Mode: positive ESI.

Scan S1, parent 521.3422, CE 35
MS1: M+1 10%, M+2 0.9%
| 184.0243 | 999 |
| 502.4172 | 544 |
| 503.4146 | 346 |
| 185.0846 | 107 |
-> Best ion formula, uncertain: C26H51NO7P+. The selected precursor is its M+1 isotope peak. RT 81.6 min.

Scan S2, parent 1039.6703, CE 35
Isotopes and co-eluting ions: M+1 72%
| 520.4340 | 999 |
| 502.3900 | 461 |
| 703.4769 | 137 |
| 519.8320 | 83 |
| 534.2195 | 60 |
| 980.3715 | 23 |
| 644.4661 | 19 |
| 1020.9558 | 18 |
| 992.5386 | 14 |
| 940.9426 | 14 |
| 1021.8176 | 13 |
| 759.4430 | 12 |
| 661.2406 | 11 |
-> Best ion formula, uncertain: C52H101N2O14P2+. This ion alone may not settle the call. Some main peaks are unassigned, so the spectrum may be mixed. RT 81.6 min.

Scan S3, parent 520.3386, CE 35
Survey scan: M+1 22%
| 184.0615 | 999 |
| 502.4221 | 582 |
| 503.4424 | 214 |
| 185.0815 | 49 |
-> Best ion formula, uncertain: C26H51NO7P+. A better scan would help confirm this. RT 81.5 min.

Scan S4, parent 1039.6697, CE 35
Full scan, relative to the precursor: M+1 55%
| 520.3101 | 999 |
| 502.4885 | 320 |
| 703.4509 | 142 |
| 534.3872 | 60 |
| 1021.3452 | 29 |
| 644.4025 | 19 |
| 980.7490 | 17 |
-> Best ion formula, uncertain: C52H101N2O14P2+. This ion alone may not settle the call. Some main peaks are unassigned, so the spectrum may be mixed. RT 81.5 min.

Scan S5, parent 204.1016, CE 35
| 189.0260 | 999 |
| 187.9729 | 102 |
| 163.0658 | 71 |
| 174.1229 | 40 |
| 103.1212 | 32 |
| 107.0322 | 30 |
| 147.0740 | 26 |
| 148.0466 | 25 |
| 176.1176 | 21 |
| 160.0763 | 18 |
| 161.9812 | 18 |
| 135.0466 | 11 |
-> Best ion formula, uncertain: C12H14NO2+. A better scan would help confirm this. Some main peaks are unassigned, so the spectrum may be mixed. RT 81.6 min.

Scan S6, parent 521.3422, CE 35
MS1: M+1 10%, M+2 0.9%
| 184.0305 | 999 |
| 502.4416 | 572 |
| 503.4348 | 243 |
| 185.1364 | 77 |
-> Best ion formula, uncertain: C26H51NO7P+. The selected precursor is its M+1 isotope peak. Confidence 0.71. RT 81.5 min.

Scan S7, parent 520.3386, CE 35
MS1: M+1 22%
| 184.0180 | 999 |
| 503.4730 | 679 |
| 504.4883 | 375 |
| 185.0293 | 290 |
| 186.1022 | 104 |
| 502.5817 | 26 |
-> Best ion formula, uncertain: C26H51NO7P+. A better scan would help confirm this. Some main peaks are unassigned, so the spectrum may be mixed. RT 81.7 min.

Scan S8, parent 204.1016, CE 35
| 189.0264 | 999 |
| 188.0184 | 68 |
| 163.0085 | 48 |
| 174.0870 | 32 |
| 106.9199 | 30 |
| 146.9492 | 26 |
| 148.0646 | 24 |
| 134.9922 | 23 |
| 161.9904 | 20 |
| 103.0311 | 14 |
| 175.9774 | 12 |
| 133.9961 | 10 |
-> Best ion formula, uncertain: C12H14NO2+. A better scan would help confirm this. Some main peaks are unassigned, so the spectrum may be mixed. The spectrum may be mixed. RT 81.7 min.

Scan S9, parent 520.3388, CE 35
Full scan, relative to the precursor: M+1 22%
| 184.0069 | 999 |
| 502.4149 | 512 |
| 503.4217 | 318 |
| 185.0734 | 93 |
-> Best ion formula, uncertain: C26H51NO7P+. A better scan would help confirm this. Confidence 0.72. RT 81.5 min.

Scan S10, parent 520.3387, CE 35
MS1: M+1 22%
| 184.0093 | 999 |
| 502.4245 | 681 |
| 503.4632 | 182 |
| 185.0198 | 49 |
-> Best ion formula, uncertain: C26H51NO7P+. A better scan would help confirm this. Some main peaks are unassigned, so the spectrum may be mixed. RT 81.5 min.

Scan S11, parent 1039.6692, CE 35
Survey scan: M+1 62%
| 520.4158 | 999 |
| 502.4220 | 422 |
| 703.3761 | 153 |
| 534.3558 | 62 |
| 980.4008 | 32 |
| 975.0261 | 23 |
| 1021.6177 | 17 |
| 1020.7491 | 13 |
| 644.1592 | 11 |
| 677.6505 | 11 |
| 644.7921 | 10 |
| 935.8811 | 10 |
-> Best ion formula, uncertain: C52H101N2O14P2+. This ion alone may not settle the call. Some main peaks are unassigned, so the spectrum may be mixed. RT 81.5 min.

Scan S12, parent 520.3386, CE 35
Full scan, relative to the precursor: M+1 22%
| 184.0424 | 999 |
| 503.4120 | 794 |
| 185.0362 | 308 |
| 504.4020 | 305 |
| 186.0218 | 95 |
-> Best ion formula, uncertain: C26H51NO7P+. A better scan would help confirm this. RT 81.6 min.

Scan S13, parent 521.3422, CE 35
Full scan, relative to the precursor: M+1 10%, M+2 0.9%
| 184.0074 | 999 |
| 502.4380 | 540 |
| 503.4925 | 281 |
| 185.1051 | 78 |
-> Best ion formula, uncertain: C26H51NO7P+. The selected precursor is its M+1 isotope peak. Confidence 0.84. RT 81.7 min.

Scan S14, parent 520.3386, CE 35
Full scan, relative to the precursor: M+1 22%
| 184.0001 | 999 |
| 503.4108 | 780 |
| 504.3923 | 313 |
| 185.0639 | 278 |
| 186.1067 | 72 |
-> Best ion formula, uncertain: C26H51NO7P+. A better scan would help confirm this. RT 81.5 min.

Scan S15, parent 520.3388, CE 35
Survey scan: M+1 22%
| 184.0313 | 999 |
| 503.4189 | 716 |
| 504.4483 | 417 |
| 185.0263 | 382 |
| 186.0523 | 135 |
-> Best ion formula, uncertain: C26H51NO7P+. A better scan would help confirm this. RT 81.5 min.

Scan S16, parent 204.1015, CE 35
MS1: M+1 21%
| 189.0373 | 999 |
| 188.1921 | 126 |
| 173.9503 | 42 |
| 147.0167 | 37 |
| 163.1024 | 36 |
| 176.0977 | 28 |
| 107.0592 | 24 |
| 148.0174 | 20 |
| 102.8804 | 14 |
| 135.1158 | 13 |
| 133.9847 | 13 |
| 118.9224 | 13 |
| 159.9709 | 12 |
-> Best ion formula, uncertain: C12H14NO2+. A better scan would help confirm this. Some main peaks are unassigned, so the spectrum may be mixed. RT 81.6 min.

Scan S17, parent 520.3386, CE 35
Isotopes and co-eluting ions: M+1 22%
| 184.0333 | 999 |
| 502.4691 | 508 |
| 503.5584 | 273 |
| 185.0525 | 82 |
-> Best ion formula, uncertain: C26H51NO7P+. A better scan would help confirm this. Some main peaks are unassigned, so the spectrum may be mixed. RT 81.6 min.

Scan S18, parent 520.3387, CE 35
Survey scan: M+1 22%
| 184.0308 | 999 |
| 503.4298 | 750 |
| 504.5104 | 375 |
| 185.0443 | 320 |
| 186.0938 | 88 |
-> Best ion formula, uncertain: C26H51NO7P+. RT 81.5 min.

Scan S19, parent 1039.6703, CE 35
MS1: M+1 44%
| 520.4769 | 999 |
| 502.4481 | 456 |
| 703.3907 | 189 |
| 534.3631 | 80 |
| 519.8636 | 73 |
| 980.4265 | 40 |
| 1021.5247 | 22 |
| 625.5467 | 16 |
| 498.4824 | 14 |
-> Best ion formula, uncertain: C52H101N2O14P2+. This ion alone may not settle the call. Some main peaks are unassigned, so the spectrum may be mixed. RT 81.5 min.

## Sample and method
Listed for the study as a whole: Petroselinum crispum, blank sample
Instrument: LTQ-FT (Thermo Fisher Scientific)
Sample metadata: cultivar: Paramount; treatment: cultivation shelf grown, 34S labeled; tissue: shoot; organism: Petroselinum crispum
Title: LC-MS analysis of parsley
Repository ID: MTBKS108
